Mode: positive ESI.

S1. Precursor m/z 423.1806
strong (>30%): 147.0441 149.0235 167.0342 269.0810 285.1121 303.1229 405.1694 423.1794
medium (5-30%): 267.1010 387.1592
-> C25H27O6+; most likely C25H26O6 as [M+H]+. No structure assigned. (p = 0.80). Eluted at 247 s.
Peaks:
  423.1794: precursor
  387.1592: C25H23O4+ loss of 2 H2O
  303.1229: C17H19O5+
  285.1121: C17H17O4+
  269.0810: C16H13O4+
  167.0342: C8H7O4+
  149.0235: C8H5O3+
  147.0441: C9H7O2+

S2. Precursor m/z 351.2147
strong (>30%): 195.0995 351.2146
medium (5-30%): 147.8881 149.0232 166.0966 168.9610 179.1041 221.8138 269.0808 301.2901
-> C18H32NaO5+; most likely C18H32O5 as [M+Na]+. No structure assigned. (p = 0.74). Eluted at 249 s.
Peaks:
  351.2146: precursor
  195.0995: C9H16NaO3+
  179.1041: C9H16NaO2+

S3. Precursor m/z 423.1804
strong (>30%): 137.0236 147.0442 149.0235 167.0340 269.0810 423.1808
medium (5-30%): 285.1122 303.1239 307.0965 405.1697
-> C25H27O6+; most likely C25H26O6 as [M+H]+. No structure assigned. (p = 0.84). Eluted at 249 s.
Peaks:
  423.1808: precursor
  405.1697: C25H25O5+ loss of H2O
  307.0965: C19H15O4+
  303.1239: C17H19O5+
  285.1122: C17H17O4+
  269.0810: C16H13O4+
  167.0340: C8H7O4+
  149.0235: C8H5O3+
  147.0442: C9H7O2+
  137.0236: C7H5O3+

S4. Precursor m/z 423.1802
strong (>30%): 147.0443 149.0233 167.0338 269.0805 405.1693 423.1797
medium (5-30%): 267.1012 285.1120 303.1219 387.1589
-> C25H27O6+; most likely C25H26O6 as [M+H]+. No structure assigned. (p = 0.82). Eluted at 252 s.
Peaks:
  423.1797: precursor
  167.0338: C8H7O4+
  149.0233: C8H5O3+
  147.0443: C9H7O2+

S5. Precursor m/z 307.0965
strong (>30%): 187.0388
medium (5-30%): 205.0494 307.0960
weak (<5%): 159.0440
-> C19H15O4+; most likely C19H14O4 as [M+H]+. No structure assigned. (p = 0.74). Eluted at 253 s.
Peaks:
  307.0960: precursor
  205.0494: C11H9O4+
  187.0388: C11H7O3+
  159.0440: C10H7O2+
Chance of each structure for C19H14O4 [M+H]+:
  Dehydrowarfarin, CC(=O)C=C(c1ccccc1)c1c(O)c2ccccc2oc1=O: 0.11
  not listed: 0.89

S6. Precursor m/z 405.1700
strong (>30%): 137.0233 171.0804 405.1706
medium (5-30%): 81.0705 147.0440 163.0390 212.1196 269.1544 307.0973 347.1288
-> C25H25O5+; most likely C25H24O5 as [M+H]+. No structure assigned. (p = 0.80). Eluted at 255 s.
Peaks:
  405.1706: precursor
  347.1288: C22H19O4+ loss of C3H6O
  307.0973: C19H15O4+ loss of C6H10O
  269.1544: C18H21O2+
  171.0804: C12H11O+
  163.0390: C9H7O3+
  147.0440: C9H7O2+
  137.0233: C7H5O3+
  81.0705: C6H9+

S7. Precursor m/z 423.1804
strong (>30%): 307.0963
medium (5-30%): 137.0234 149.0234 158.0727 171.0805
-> Composition C25H27O6+; not identified further. Eluted at 255 s.

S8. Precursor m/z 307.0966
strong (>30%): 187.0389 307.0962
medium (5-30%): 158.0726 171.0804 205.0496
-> C19H15O4+; most likely C19H14O4 as [M+H]+. No structure assigned. (p = 0.70). Eluted at 256 s.
Peaks:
  307.0962: precursor
  205.0496: C11H9O4+
  187.0389: C11H7O3+
  171.0804: C12H11O+
  158.0726: C11H10O+•
Chance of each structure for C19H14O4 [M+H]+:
  Dehydrowarfarin, CC(=O)C=C(c1ccccc1)c1c(O)c2ccccc2oc1=O: 0.10
  not listed: 0.90

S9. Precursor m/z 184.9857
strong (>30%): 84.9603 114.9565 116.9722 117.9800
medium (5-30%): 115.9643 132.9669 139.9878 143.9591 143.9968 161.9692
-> Reads as inorganic or metal-containing ion. (p = 0.80). Eluted at 256 s.

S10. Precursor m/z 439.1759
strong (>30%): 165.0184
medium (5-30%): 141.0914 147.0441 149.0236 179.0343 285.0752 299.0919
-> Best ion formula, uncertain: C25H27O7+. (p = 0.77). Eluted at 261 s.
Peaks:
  299.0919: C17H15O5+
  179.0343: C9H7O4+
  165.0184: C8H5O4+
  149.0236: C8H5O3+
  147.0441: C9H7O2+
  141.0914: C8H13O2+

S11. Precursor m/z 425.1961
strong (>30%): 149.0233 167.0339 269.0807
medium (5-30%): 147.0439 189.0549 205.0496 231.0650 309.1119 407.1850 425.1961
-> C25H29O6+; most likely C25H28O6 as [M+H]+. No structure assigned. (p = 0.89). Eluted at 263 s.
Peaks:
  425.1961: precursor
  231.0650: C13H11O4+
  205.0496: C11H9O4+
  189.0549: C11H9O3+
  167.0339: C8H7O4+
  149.0233: C8H5O3+
  147.0439: C9H7O2+
Chance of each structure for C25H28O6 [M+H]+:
  C=C(C)C1CCC(C)(C(O)Cc2c(O)ccc(C(=O)C=Cc3ccc(O)cc3)c2O)O1: 0.06
  C=C(C)C(O)CCC1(C)Oc2ccc3c(c2CC1O)OC(c1ccc(O)cc1)CC3=O (in silico): 0.04
  not listed: 0.90

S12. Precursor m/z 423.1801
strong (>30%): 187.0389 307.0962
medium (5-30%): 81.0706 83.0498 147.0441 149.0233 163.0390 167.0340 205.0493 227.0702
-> C25H27O6+; most likely C25H26O6 as [M+H]+. No structure assigned. A better scan would help confirm this. (p = 0.92). Eluted at 263 s.
Peaks:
  227.0702: C14H11O3+
  205.0493: C11H9O4+
  187.0389: C11H7O3+
  167.0340: C8H7O4+
  163.0390: C9H7O3+
  149.0233: C8H5O3+
  147.0441: C9H7O2+
  83.0498: C5H7O+
  81.0706: C6H9+

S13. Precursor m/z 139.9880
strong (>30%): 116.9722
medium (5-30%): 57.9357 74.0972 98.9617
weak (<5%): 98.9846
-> Reads as inorganic or metal-containing ion. (p = 0.80). Eluted at 264 s.

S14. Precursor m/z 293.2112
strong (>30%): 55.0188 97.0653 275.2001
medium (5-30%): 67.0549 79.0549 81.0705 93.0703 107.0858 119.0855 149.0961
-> C18H29O3+; most likely C18H28O3 as [M+H]+. No structure assigned. (p = 0.78). Eluted at 266 s.
Peaks:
  149.0961: C10H13O+
  119.0855: C9H11+
  107.0858: C8H11+
  97.0653: C6H9O+
  93.0703: C7H9+
  81.0705: C6H9+
  79.0549: C6H7+
  67.0549: C5H7+
  55.0188: C3H3O+

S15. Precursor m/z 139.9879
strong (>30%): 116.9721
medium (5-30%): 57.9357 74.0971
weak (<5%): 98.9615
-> Reads as inorganic or metal-containing ion. (p = 0.80). Eluted at 267 s.

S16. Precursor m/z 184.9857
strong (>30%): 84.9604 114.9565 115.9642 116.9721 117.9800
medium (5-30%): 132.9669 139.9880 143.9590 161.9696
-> Reads as inorganic or metal-containing ion. (p = 0.80). Eluted at 268 s.

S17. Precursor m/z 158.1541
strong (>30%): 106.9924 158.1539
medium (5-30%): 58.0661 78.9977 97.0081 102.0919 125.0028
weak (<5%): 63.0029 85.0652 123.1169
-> Best ion formula, uncertain: C9H20NO+. This spectrum alone may not be enough to confirm it. Eluted at 269 s.

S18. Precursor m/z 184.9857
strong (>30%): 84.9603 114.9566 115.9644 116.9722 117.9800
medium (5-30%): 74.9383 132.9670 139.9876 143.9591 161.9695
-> Reads as inorganic or metal-containing ion. (p = 0.80). Eluted at 271 s.

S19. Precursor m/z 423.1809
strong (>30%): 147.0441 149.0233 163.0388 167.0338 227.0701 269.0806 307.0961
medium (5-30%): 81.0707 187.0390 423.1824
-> C25H27O6+; most likely C25H26O6 as [M+H]+. No structure assigned. (p = 0.81). Eluted at 271 s.
Peaks:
  423.1824: precursor
  227.0701: C14H11O3+
  187.0390: C11H7O3+
  167.0338: C8H7O4+
  163.0388: C9H7O3+
  149.0233: C8H5O3+
  147.0441: C9H7O2+
  81.0707: C6H9+

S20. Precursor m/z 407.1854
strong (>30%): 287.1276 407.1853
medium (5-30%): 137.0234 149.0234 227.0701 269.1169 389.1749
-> Composition C25H27O5+; not identified further. Eluted at 275 s.

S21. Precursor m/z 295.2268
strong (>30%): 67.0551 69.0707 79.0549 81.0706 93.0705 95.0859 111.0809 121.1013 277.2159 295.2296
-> Losses from the precursor: H2O to 277.2159. Small ions: 121.1013 C9H13+, 111.0809 C7H11O+, 95.0859 C7H11+, 93.0705 C7H9+, 81.0706 C6H9+, 79.0549 C6H7+, 69.0707 C5H9+. Eluted at 276 s.

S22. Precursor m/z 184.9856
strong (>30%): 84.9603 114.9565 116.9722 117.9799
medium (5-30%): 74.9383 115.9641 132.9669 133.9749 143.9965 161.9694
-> Reads as inorganic or metal-containing ion. (p = 0.80). Eluted at 276 s.

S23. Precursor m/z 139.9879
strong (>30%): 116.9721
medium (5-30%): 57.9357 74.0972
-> Reads as inorganic or metal-containing ion. (p = 0.80). Eluted at 277 s.

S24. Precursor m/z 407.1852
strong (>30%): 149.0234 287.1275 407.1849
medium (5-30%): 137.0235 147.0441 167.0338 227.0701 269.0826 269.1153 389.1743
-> Composition C25H27O5+; not identified further. Eluted at 278 s.

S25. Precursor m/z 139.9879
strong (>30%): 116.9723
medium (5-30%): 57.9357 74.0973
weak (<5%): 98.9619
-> Reads as inorganic or metal-containing ion. (p = 0.80). Eluted at 282 s.

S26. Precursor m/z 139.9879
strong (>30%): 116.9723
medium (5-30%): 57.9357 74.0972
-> Reads as inorganic or metal-containing ion. A better scan would help confirm this. (p = 0.78). Eluted at 285 s.

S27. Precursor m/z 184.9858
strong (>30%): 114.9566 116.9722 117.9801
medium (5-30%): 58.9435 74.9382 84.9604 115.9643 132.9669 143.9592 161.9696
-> Reads as inorganic or metal-containing ion. (p = 0.80). Eluted at 286 s.

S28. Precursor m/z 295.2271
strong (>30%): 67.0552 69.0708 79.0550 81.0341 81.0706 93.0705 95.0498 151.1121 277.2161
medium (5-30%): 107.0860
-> Composition C18H31O3+; not identified further. (p = 1.00). Eluted at 286 s.
Peaks:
  151.1121: C10H15O+
  107.0860: C8H11+
  95.0498: C6H7O+
  93.0705: C7H9+
  81.0706: C6H9+
  81.0341: C5H5O+
  79.0550: C6H7+
  69.0708: C5H9+
  67.0552: C5H7+

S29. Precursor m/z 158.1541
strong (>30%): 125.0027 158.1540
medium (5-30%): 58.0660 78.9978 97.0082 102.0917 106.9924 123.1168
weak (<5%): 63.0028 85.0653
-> Best ion formula, uncertain: C9H20NO+. This spectrum alone may not be enough to confirm it. Eluted at 287 s.

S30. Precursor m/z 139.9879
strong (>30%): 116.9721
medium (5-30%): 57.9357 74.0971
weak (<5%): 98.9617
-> Reads as inorganic or metal-containing ion. (p = 0.80). Eluted at 288 s.

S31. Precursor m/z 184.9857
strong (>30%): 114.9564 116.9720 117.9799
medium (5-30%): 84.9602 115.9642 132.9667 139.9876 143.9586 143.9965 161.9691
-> Reads as inorganic or metal-containing ion. (p = 0.80). Eluted at 288 s.

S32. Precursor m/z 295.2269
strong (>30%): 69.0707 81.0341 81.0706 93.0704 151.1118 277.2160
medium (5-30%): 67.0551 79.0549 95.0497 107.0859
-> Composition C18H31O3+; not identified further. Class: Fatty Acyls. (p = 1.00). Eluted at 289 s.
Peaks:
  151.1118: C10H15O+
  107.0859: C8H11+
  95.0497: C6H7O+
  93.0704: C7H9+
  81.0706: C6H9+
  81.0341: C5H5O+
  79.0549: C6H7+
  69.0707: C5H9+
  67.0551: C5H7+

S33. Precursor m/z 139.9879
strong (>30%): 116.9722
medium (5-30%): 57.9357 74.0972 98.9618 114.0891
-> Reads as inorganic or metal-containing ion. A better scan would help confirm this. (p = 0.78). Eluted at 291 s.

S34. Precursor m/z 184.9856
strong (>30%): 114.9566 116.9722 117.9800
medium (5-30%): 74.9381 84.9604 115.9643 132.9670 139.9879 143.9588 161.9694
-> Reads as inorganic or metal-containing ion. (p = 0.80). Eluted at 291 s.

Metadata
Species: Baliospermum solanifolium
Acquired on: Q Exactive
Preparation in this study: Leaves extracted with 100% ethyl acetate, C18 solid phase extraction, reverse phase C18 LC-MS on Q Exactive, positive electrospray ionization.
Study design: A toy ecometabolomics dataset of leaf extracts from many tropical plant species, each species sampled once or twice. It was built for a workshop on synthesising plant metabolomics with biodiversity and ecology. There is no treatment contrast.
Method: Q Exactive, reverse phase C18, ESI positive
Extract: ethyl acetate (100%)
Material: leaves
Project: sdiv ecometabolomics toydataset
